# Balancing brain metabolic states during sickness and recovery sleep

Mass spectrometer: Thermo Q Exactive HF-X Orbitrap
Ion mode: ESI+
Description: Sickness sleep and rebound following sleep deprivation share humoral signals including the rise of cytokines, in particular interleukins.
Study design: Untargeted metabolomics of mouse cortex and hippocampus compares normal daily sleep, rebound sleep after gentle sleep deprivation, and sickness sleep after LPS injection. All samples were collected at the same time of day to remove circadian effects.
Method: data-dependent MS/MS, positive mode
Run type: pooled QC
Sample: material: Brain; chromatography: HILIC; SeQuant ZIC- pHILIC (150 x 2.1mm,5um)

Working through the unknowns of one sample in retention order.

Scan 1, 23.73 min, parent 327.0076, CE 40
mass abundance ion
57.0700 9999 C4H9+
67.0543 799 C5H7+
98.9840 8725
109.1012 1182 C8H13+
127.1117 4868 C8H15O+
153.0705 395
174.9919 1784
226.2172 317
232.7491 334
251.0002 641
-> Tentative composition C9H19Cl3O4P+. Confidence 0.62. The spectrum may be mixed.

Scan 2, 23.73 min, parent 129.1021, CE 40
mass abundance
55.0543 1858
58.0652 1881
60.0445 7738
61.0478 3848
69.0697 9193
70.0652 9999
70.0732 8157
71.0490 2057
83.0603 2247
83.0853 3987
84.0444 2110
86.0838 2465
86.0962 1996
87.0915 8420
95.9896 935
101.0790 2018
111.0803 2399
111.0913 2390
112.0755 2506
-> Losses from the precursor: C2H2O to 87.0915. Ranked ion formulas (unconfirmed): C6H13N2O+ (score 0.95, explains 76%). The first would be C6H12N2O as [M+H]+. If C6H13N2O+: fragment formulas: 112.0755 C6H10NO+, 111.0913 C6H11N2+, 87.0915 C4H11N2+, 86.0962 C5H12N+, 84.0444 C4H6NO+, 83.0603 C4H7N2+, 71.0490 C4H7O+, 70.0652 C4H8N+, 69.0697 C5H9+, 60.0445 C2H6NO+, 58.0652 C3H8N+, 55.0543 C4H7+. The spectrum may be mixed.

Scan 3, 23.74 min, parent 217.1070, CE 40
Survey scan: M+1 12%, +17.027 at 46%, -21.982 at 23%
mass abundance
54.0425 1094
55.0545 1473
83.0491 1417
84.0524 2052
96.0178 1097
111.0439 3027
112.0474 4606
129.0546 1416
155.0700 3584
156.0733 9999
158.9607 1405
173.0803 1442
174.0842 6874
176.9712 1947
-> The ion is C10H17O5+. This ion alone may not settle the call. Some main peaks are unassigned, so the spectrum may be mixed.

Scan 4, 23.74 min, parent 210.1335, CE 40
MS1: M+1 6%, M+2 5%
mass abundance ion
57.0336 386
70.0651 1815 C4H8N+
88.0756 4099 C4H10NO+
106.0861 9999 C4H12NO2+
118.0862 2262 C5H12NO2+ loss of C3H8O3
123.0108 323
149.0231 420
182.1170 330
192.1228 430 C8H18NO4+ loss of H2O
210.1333 8666 precursor
-> [M+H]+ of C8H19NO5; probably bis-tris, OCCN(CCO)C(CO)(CO)CO or a near isomer. Likely class: Organonitrogen compounds. Confidence 0.81.
Candidates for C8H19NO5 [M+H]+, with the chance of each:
  bis-tris, OCCN(CCO)C(CO)(CO)CO, p=0.44
  other, p=0.56

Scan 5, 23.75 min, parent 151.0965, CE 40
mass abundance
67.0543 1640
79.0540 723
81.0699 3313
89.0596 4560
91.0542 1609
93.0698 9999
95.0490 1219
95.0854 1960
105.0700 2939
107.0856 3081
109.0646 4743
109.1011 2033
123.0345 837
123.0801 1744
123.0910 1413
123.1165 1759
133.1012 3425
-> C6H15O4+; most likely C6H14O4 as [M+H]+. No structure assigned. Some main peaks are unassigned, so the spectrum may be mixed. The spectrum may be mixed.

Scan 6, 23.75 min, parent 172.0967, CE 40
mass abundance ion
57.0700 702 C4H9+
60.0446 640 C2H6NO+
67.0546 562 C5H7+
68.0492 462 C4H6N+
81.0695 787 C6H9+ loss of C2H5NO3
83.0858 769 C6H11+ loss of C2H3NO3
98.0965 495 C6H12N+ loss of C2H2O3
100.0392 840 C4H6NO2+ loss of C4H8O
109.0836 704
109.1010 686
125.1072 828
126.0912 2641 C7H12NO+ loss of CH2O2
126.1110 3811
127.0947 623
130.1588 490
153.0190 586
154.0856 842 C8H12NO2+ loss of H2O
172.0964 9999 precursor
-> The ion is C8H14NO3+. Confidence 0.99. The spectrum may be mixed.

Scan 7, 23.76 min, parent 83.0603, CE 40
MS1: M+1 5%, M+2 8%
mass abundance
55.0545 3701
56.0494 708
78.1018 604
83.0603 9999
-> C4H7N2+; most likely C4H6N2 as [M+H]+. No structure assigned.

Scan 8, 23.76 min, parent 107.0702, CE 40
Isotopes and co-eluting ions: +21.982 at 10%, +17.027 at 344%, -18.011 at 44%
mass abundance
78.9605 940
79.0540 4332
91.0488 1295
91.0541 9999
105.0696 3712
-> The ion is C4H11O3+. A better scan would help confirm this. Some main peaks are unassigned, so the spectrum may be mixed.

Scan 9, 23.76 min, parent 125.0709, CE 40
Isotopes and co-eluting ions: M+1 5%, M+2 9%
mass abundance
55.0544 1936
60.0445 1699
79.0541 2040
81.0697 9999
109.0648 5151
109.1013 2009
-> C6H9N2O+; most likely C6H8N2O as [M+H]+. No structure assigned.

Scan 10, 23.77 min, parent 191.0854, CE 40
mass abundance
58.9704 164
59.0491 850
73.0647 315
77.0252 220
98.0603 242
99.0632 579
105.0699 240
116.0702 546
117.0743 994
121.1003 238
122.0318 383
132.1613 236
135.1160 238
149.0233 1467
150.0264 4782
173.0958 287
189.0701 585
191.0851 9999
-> Small ions: 116.0702 C5H10NO2+, 98.0603 C5H8NO+, 73.0647 C4H9O+, 59.0491 C3H7O+. The spectrum may be mixed.

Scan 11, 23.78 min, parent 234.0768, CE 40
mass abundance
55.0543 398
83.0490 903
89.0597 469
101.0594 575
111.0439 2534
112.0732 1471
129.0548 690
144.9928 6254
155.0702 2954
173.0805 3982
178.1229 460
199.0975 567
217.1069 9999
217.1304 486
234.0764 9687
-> Tentative composition C7H17NNaO4S+. The spectrum may be mixed.

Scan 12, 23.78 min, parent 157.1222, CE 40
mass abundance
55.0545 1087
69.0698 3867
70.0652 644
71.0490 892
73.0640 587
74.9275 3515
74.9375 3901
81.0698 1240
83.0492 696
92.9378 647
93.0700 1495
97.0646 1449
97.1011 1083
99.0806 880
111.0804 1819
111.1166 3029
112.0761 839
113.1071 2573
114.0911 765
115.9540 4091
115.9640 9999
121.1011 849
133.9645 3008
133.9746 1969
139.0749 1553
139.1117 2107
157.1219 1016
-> C9H17O2+; most likely C9H16O2 as [M+H]+. No structure assigned. Some main peaks are unassigned, so the spectrum may be mixed. The spectrum may be mixed.

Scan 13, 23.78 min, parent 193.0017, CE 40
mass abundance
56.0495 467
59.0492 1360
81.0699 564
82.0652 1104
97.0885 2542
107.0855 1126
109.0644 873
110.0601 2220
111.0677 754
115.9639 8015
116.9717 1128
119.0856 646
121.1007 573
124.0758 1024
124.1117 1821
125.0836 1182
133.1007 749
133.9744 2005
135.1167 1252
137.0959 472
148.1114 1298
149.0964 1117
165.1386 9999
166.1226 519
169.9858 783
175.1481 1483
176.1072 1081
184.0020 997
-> Unknown. The spectrum may be mixed.

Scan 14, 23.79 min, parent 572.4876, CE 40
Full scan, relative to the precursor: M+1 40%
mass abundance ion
57.0702 1712 C4H9+
191.1825 1940
230.7728 3772
383.3147 9999 C23H43O4+
-> Tentative composition C33H66NO6+.

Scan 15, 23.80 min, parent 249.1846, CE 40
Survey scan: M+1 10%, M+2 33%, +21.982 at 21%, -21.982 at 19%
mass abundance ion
117.0701 846 C9H9+
118.0774 2084 C9H10+•
124.0869 1262
133.0648 1344 C9H9O+
150.0675 1193 C9H10O2+•
160.1242 482
161.0960 9999 C11H13O+ loss of C5H12O
176.1195 1140 C12H16O+•
207.1243 1017
232.2708 487
249.1862 1866 precursor
-> C16H25O2+; most likely C16H24O2 as [M+H]+. No structure assigned. Likely class: Organooxygen compounds. Confidence 0.87.
